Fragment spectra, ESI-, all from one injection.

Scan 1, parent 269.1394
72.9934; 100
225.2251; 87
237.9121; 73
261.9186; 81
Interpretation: Tentative composition C14H21O5-. A better scan would help confirm this. The spectrum may be mixed. Retention 3.4 min. CE 30.

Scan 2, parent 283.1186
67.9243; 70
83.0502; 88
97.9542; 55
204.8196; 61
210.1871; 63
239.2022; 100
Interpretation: Tentative composition C14H19O6-. A better scan would help confirm this. The spectrum may be mixed. Retention 3.4 min. CE 30.

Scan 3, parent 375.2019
59.0138; 100 C2H3O2-
87.0086; 26 C3H3O3-
93.1091; 12
130.1404; 14
160.0984; 14
217.0038; 14
Interpretation: Tentative composition C18H31O8-. Estimated probability 0.85. The spectrum may be mixed. Retention 3.4 min. CE 30.

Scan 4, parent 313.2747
59.0138; 44 C2H3O2-
87.0088; 11 C3H3O3-
91.0218; 16
143.0716; 11 C7H11O3-
255.1961; 13 C15H27O3- loss of C4H10
313.2765; 100 C19H37O3- (precursor)
Interpretation: Tentative composition C19H37O3-. A better scan would help confirm this. Estimated probability 0.78. The spectrum may be mixed. Retention 3.4 min. CE 30.

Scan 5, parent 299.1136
59.0139; 100 C2H3O2-
87.0085; 77 C3H3O3-
116.8438; 35
125.0617; 41 C7H9O2-
217.0043; 82
220.9398; 32
281.2121; 37
299.1147; 53 C14H19O7- (precursor)
Interpretation: Tentative composition C14H19O7-. A better scan would help confirm this. Estimated probability 0.85. The spectrum may be mixed. Retention 3.4 min. CE 30.

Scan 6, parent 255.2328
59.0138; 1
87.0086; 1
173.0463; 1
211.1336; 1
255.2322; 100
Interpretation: Tentative composition C16H31O2-. May be an in-source fragment. Retention 3.4 min. CE 30.

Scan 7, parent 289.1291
58.0060; 16
59.0138; 100 C2H3O2-
67.0456; 13
97.0660; 15 C6H9O-
113.0608; 17 C6H9O2-
210.1424; 17
282.3195; 14
Interpretation: Ion formula C13H21O7-; adduct and structure open. A better scan would help confirm this. Estimated probability 0.95. Retention 3.4 min. CE 30.

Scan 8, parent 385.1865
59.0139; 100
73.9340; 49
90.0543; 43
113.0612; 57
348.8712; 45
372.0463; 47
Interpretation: Ion formula C19H29O8-; adduct and structure open. A better scan would help confirm this. The spectrum may be mixed. Retention 3.4 min. CE 30.

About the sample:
Organism or sample type: Caenorhabditis elegans
Instrument: Thermo Orbitrap ID-X Tribrid
Run details: medium: NGM plates with OP50, 51 mM NaCl; method: negative mode lipidomics, C18; time: day 1 adult; material: whole worms (day 1 adults); genotype: wild type; chromatography: Reversed phase; Thermo Accucore Vanquish C18+ UHPLC (100 x 2.1mm, 1.5um)
Data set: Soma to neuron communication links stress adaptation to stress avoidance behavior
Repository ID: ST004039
